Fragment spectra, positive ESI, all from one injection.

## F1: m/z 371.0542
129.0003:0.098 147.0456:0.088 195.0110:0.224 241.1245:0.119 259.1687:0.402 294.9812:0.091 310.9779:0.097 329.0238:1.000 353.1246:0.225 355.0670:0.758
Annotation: Reads as metal adduct ion. A better scan would help confirm this. It comes off at 38.6 min.

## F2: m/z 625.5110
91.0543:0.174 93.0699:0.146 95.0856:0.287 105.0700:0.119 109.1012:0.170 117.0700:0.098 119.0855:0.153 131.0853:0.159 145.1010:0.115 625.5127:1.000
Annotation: Fragments with one fitting formula: 145.1010 C11H13+, 131.0853 C10H11+, 119.0855 C9H11+, 117.0700 C9H9+, 109.1012 C8H13+, 105.0700 C8H9+, 95.0856 C7H11+, 93.0699 C7H9+, 91.0543 C7H7+. Often a marker: 91.0543 (benzyl or tropylium); isomers are possible. Ranked ion formulas (unconfirmed): C36H69N2O6+ 0.08. It comes off at 40.4 min.

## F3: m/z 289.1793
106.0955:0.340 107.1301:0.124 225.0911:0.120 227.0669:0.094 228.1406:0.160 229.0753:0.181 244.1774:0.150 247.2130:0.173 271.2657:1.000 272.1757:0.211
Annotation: Ion formula probably C18H25O3+. Much of the strong signal is not assigned to this ion. It comes off at 43.4 min.

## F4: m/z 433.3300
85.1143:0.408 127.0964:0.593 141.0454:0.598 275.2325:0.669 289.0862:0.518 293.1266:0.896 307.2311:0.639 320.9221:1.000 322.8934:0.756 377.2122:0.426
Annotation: Ion formula probably C27H45O4+. Much of the strong signal is not assigned to this ion. It comes off at 36.8 min.

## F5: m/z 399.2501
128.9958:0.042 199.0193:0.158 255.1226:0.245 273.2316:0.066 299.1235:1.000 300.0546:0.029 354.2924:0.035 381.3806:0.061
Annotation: The ion is C18H40O7P+. A better scan would help confirm this. It comes off at 23.1 min.

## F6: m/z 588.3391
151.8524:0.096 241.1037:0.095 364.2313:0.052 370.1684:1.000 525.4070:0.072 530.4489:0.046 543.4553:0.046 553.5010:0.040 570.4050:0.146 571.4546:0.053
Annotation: Ion formula probably C33H47N3NaO5+. A better scan would help confirm this. It comes off at 21.3 min.

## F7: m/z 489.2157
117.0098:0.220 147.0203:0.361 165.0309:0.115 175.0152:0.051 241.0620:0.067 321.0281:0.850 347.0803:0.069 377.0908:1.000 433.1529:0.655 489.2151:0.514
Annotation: Losses from the precursor: C4H8 to 433.1529. Ranked ion formulas (unconfirmed): C28H35NaO4P+ 0.23. It comes off at 19.2 min.

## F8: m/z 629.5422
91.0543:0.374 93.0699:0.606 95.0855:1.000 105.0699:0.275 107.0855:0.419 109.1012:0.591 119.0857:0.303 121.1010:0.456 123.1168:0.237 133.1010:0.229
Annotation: Fragments with one fitting formula: 133.1010 C10H13+, 123.1168 C9H15+, 121.1010 C9H13+, 119.0857 C9H11+, 109.1012 C8H13+, 107.0855 C8H11+, 105.0699 C8H9+, 95.0855 C7H11+, 93.0699 C7H9+, 91.0543 C7H7+. Often a marker: 91.0543 (benzyl or tropylium); isomers are possible. Ranked ion formulas (unconfirmed): C36H73N2O6+ 0.22. It comes off at 48.8 min.

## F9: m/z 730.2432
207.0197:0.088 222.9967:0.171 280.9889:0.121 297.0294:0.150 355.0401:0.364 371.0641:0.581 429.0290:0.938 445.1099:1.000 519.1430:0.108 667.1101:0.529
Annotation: Ranked ion formulas (unconfirmed): C34H40N3O15+ 0.08. It comes off at 34.5 min.

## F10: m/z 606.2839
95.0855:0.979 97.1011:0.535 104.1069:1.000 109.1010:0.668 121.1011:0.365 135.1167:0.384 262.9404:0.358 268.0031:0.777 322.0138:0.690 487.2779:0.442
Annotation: Fragments with one fitting formula: 135.1167 C10H15+, 121.1011 C9H13+, 109.1010 C8H13+, 104.1069 C5H14NO+, 97.1011 C7H13+, 95.0855 C7H11+. Often a marker: 104.1069 (choline); isomers are possible. It comes off at 22.8 min.

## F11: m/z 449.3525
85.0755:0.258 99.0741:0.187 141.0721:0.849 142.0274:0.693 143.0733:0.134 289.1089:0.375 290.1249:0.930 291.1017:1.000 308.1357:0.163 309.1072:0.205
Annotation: Fragments with one fitting formula: 85.0755 C4H9N2+. It comes off at 42.7 min.

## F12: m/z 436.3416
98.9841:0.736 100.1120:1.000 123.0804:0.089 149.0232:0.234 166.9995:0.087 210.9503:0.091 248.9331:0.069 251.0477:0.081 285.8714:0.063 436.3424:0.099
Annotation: Fragments with one fitting formula: 123.0804 C8H11O+, 100.1120 C6H14N+. It comes off at 28.2 min.

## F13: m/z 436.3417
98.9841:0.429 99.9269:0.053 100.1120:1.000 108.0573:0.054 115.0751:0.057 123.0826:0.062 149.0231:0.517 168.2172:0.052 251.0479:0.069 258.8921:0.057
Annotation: Fragments with one fitting formula: 115.0751 C6H11O2+, 100.1120 C6H14N+. It comes off at 29.3 min.

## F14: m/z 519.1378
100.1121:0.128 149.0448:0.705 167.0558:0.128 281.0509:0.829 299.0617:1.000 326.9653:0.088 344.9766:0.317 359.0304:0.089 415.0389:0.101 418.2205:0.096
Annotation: Fragments with one fitting formula: 100.1121 C6H14N+. It comes off at 31.2 min.

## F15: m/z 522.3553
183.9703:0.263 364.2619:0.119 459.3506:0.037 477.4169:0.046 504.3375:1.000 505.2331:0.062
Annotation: The ion is C26H53NO7P+. A better scan would help confirm this. It comes off at 20.5 min.

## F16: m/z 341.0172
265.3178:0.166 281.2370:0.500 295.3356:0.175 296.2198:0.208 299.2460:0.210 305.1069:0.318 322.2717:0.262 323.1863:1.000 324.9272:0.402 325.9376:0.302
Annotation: No annotation. It comes off at 27.1 min.

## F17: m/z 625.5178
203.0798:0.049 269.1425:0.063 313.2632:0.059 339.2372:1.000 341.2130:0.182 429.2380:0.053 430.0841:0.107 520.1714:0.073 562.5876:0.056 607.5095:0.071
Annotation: The ion is C41H69O4+. A better scan would help confirm this. Much of the strong signal is not assigned to this ion. It comes off at 44.8 min.

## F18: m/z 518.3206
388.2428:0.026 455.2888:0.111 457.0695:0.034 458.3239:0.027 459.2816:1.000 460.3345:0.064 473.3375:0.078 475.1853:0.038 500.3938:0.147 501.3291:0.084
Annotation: The ion is C24H50NNaO7P+. A better scan would help confirm this. It comes off at 18.7 min.

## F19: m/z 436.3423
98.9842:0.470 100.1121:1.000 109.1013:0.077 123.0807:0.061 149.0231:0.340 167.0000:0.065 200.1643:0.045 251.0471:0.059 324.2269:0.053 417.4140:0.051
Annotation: Fragments with one fitting formula: 123.0807 C8H11O+, 109.1013 C8H13+, 100.1121 C6H14N+. It comes off at 48.7 min.

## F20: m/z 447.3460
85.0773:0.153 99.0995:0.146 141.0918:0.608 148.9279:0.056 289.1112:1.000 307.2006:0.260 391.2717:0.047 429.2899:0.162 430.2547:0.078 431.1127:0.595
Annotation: Ion formula probably C28H47O4+. Much of the strong signal is not assigned to this ion. It comes off at 33.1 min.

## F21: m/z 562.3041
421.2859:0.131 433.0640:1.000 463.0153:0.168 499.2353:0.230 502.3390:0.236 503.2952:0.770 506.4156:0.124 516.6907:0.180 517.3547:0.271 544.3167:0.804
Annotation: Losses from the precursor: C2H8NO4P to 421.2859. It comes off at 19.2 min.

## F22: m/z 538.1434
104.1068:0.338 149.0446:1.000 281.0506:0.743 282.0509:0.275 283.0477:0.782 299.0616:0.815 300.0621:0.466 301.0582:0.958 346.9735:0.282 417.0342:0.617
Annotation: Fragments with one fitting formula: 104.1068 C5H14NO+. Often a marker: 104.1068 (choline); isomers are possible. It comes off at 34.1 min.

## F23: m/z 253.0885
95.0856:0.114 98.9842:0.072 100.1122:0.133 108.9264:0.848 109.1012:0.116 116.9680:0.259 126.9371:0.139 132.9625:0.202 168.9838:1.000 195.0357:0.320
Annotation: Fragments with one fitting formula: 109.1012 C8H13+, 95.0856 C7H11+. It comes off at 43.4 min.

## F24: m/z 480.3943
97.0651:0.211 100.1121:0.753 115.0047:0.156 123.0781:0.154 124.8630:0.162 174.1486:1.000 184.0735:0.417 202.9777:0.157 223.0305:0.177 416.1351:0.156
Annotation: Fragments with one fitting formula: 100.1121 C6H14N+, 97.0651 C6H9O+. It comes off at 38.9 min.

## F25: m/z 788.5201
91.0542:0.384[C7H7+] 93.0698:0.291[C7H9+] 95.0855:0.335[C7H11+] 105.0698:0.320[C8H9+] 119.0853:0.481[C9H11+] 133.1010:0.318[C10H13+] 184.0728:0.805[C5H15NO4P+] 203.1789:0.326[C15H23+] 361.2732:0.536[C23H37O3+] 647.5013:1.000
Annotation: The ion is C45H75NO8P+. Likely class: Glycerophospholipids. It comes off at 48.6 min.

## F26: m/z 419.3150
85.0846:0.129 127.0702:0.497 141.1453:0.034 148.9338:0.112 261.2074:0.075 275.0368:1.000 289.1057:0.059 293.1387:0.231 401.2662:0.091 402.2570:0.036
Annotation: Ion formula probably C26H43O4+. A better scan would help confirm this. Much of the strong signal is not assigned to this ion. It comes off at 45.2 min.

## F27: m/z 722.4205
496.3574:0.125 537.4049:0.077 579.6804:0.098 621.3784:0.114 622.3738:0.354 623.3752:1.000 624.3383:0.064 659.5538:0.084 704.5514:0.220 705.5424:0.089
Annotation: Ion formula probably C38H56N7O7+. It comes off at 34.0 min.

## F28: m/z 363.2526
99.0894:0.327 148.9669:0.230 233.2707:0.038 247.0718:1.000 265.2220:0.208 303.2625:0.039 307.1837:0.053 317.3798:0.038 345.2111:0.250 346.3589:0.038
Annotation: The ion is C22H35O4+. A better scan would help confirm this. Much of the strong signal is not assigned to this ion. It comes off at 27.1 min.

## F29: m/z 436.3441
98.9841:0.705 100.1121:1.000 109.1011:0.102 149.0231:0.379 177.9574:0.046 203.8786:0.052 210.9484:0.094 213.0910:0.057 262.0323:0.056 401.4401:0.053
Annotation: Fragments with one fitting formula: 109.1011 C8H13+, 100.1121 C6H14N+. It comes off at 34.2 min.

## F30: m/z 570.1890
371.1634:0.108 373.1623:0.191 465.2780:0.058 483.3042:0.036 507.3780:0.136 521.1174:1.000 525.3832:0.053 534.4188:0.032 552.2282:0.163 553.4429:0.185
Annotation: Ion formula probably C28H32N3O8S+. Much of the strong signal is not assigned to this ion. It comes off at 31.1 min.

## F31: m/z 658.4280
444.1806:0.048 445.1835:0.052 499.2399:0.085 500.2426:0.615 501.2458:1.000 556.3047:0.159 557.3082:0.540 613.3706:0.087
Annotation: Ranked ion formulas (unconfirmed): C38H60NO8+ 0.15. It comes off at 47.1 min.

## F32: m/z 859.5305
208.0748:0.041 313.3136:0.059 343.2875:0.070 598.4708:0.025 599.5612:1.000[C37H75O5+] 673.6235:0.037 674.5725:0.318 761.7488:0.033 772.5392:0.209 841.6813:0.102
Annotation: Ion C45H80O13P+, likely [M+H]+ of C45H79O13P; structure open. A better scan would help confirm this. It comes off at 39.7 min.

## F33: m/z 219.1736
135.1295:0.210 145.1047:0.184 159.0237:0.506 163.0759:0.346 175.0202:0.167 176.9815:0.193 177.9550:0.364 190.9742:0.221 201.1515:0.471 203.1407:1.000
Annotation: Ion formula probably C15H23O+. The call may need more than this one scan. Much of the strong signal is not assigned to this ion. It comes off at 41.1 min.

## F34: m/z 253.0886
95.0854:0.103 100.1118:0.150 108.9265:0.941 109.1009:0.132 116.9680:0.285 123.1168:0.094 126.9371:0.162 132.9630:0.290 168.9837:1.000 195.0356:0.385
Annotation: Fragments with one fitting formula: 123.1168 C9H15+, 109.1009 C8H13+, 95.0854 C7H11+. It comes off at 35.5 min.

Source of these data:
Organism or sample type: Mus musculus
Instrument: LTQ Orbitrap Velos Pro
Method: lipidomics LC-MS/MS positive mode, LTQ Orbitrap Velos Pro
Time: 2 days
Material: lung
Project: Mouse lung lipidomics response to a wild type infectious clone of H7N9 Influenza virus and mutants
Tags: omics, lipidomics, H7N9
